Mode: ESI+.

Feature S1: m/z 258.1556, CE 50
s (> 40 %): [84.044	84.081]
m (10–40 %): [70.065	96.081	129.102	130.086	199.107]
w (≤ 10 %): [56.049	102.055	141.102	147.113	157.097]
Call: Best ion formula, uncertain: C10H20N5O3+. Likely class: Carboxylic acids and derivatives. The spectrum may be mixed. Retention time: 10.5 min.
Peak assignments: 56.049 = C3H6N+; 70.065 = C4H8N+ (C6H12N4O3 lost); 84.044 = C4H6NO+ (C6H14N4O2 lost); 84.081 = C5H10N+ (C5H10N4O3 lost); 96.081 = C6H10N+ (C4H10N4O3 lost); 102.055 = C4H8NO2+ (C6H12N4O lost); 129.102 = C6H13N2O+ (C4H7N3O2 lost); 130.086 = C6H12NO2+ (C4H8N4O lost); 141.102 = C7H13N2O+ (C3H7N3O2 lost); 147.113 = C6H15N2O2+ (C4H5N3O lost); 157.097 = C7H13N2O2+ (C3H7N3O lost); 199.107 = C9H15N2O3+ (CH5N3 lost)

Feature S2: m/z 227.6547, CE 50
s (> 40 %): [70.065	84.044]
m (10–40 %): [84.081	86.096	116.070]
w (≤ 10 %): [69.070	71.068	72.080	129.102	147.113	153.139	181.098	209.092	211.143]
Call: Not annotated. Retention time: 10.5 min.

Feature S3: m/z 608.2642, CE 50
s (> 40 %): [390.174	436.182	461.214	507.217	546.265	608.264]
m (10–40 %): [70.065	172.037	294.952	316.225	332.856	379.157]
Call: Ion C24H39N7NaO10+, likely [M+Na]+ of C24H39N7O10; structure open. Retention time: 10.5 min.
Peak assignments: 70.065 = C4H8N+; 436.182 = C19H26N5O7+ (C5H13N2NaO3 lost); 507.217 = C20H32N6NaO8+ (C4H7NO2 lost); 546.265 = C23H37N7NaO7+ (CH2O3 lost); 608.264 = C24H39N7NaO10+ (precursor)

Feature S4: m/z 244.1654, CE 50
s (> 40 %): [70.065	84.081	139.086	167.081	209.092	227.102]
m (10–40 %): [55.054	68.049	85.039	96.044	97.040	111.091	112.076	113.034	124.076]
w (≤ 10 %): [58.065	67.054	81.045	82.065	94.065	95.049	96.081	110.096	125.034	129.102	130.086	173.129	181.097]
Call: Ion C11H22N3O3+, likely [M+H]+ of C11H21N3O3; structure open. Likely class: Carboxylic acids and derivatives. A better scan would help confirm this. The spectrum may be mixed. Retention time: 10.5 min.
Peak assignments: 55.054 = C4H7+ (C7H15N3O3 lost); 58.065 = C3H8N+ (C8H14N2O3 lost); 67.054 = C5H7+ (C6H15N3O3 lost); 68.049 = C4H6N+ (C7H16N2O3 lost); 70.065 = C4H8N+ (C7H14N2O3 lost); 81.045 = C4H5N2+ (C7H17NO3 lost); 84.081 = C5H10N+ (C6H12N2O3 lost); 85.039 = C3H5N2O+ (C8H17NO2 lost); 94.065 = C6H8N+ (C5H14N2O3 lost); 95.049 = C6H7O+ (C5H15N3O2 lost); 96.044 = C5H6NO+ (C6H16N2O2 lost); 96.081 = C6H10N+ (C5H12N2O3 lost); 97.040 = C4H5N2O+ (C7H17NO2 lost); 110.096 = C7H12N+ (C4H10N2O3 lost); 111.091 = C6H11N2+ (C5H11NO3 lost); 112.076 = C6H10NO+ (C5H12N2O2 lost); 113.034 = C4H5N2O2+ (C7H17NO lost); 124.076 = C7H10NO+ (C4H12N2O2 lost); 129.102 = C6H13N2O+ (C5H9NO2 lost); 130.086 = C6H12NO2+ (C5H10N2O lost); 139.086 = C7H11N2O+ (C4H11NO2 lost); 167.081 = C8H11N2O2+ (C3H11NO lost); 173.129 = C8H17N2O2+ (C3H5NO lost); 181.097 = C9H13N2O2+ (C2H9NO lost)
Structure candidates for C11H21N3O3 [M+H]+, most likely first: prolyllysine, NCCCCC(NC(=O)C1CCCN1)C(=O)O, p=13%; N6-Prolyl-Lysine, NC(CCCCNC(=O)C1CCCN1)C(=O)O, p=4%; other, p=83%

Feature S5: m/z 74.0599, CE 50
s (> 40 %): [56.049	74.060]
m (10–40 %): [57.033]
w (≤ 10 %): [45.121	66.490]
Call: Ion C3H8NO+, likely [M+H]+ of C3H7NO; structure open. Retention time: 10.5 min.
Peak assignments: 56.049 = C3H6N+ (H2O lost); 57.033 = C3H5O+ (NH3 lost); 74.060 = C3H8NO+ (precursor)
Structure candidates for C3H7NO [M+H]+, most likely first: Aminoacetone, CC(=O)CN, p=39%; Propanamide, CCC(N)=O, p=9%; 2-aminoprop-2-en-1-ol, C=C(N)CO, p=3%; other, p=49%

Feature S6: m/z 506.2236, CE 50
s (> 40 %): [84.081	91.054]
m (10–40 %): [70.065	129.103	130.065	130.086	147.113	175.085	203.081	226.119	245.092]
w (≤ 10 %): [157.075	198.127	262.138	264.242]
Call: Low-mass fragments fit 147.113 C6H15N2O2+, 130.086 C6H12NO2+, 130.065 C9H8N+, 129.103 C6H13N2O+, 91.054 C7H7+, 84.081 C5H10N+, 70.065 C4H8N+. Often a marker: 130.065 (indole methylene), 91.054 (benzyl or tropylium), 84.081 (lysine or pipecolate immonium); isomers are possible. Retention time: 10.5 min.

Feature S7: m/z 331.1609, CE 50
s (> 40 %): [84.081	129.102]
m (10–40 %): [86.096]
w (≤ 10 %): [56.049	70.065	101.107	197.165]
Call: Ion C13H23N4O6+, likely [M+H]+ of C13H22N4O6; structure open. A better scan would help confirm this. The spectrum may be mixed. Retention time: 10.5 min.
Peak assignments: 70.065 = C4H8N+; 84.081 = C5H10N+; 86.096 = C5H12N+; 129.102 = C6H13N2O+; 197.165 = C11H21N2O+ (C2H2N2O5 lost)

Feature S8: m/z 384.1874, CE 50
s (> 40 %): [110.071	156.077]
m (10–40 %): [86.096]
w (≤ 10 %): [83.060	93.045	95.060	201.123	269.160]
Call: Tentatively CC(C)CC(NC(=O)C(N)Cc1cnc[nH]1)C(=O)NC(CC(=O)O)C(=O)O or a related isomer (C16H25N5O6, [M+H]+). Likely class: Polypeptides. Retention time: 10.5 min.
Peak assignments: 83.060 = C4H7N2+; 86.096 = C5H12N+; 95.060 = C5H7N2+; 110.071 = C5H8N3+; 156.077 = C6H10N3O2+; 201.123 = C9H17N2O3+ (C7H9N3O3 lost); 269.160 = C12H21N4O3+ (C4H5NO3 lost)
Structure candidates for C16H25N5O6 [M+H]+, most likely first: CC(C)CC(NC(=O)C(N)Cc1cnc[nH]1)C(=O)NC(CC(=O)O)C(=O)O, p=11%; CCC(C)C(NC(=O)C(N)Cc1cnc[nH]1)C(=O)NC(CC(=O)O)C(=O)O, p=6%; other, p=83%

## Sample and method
Organism: Escherichia coli
Acquired on: Thermo Orbitrap Exploris 240
Strain: clinical isolate
Time: 4 h
Material: culture supernatant
Treatment: untreated growth control
Project: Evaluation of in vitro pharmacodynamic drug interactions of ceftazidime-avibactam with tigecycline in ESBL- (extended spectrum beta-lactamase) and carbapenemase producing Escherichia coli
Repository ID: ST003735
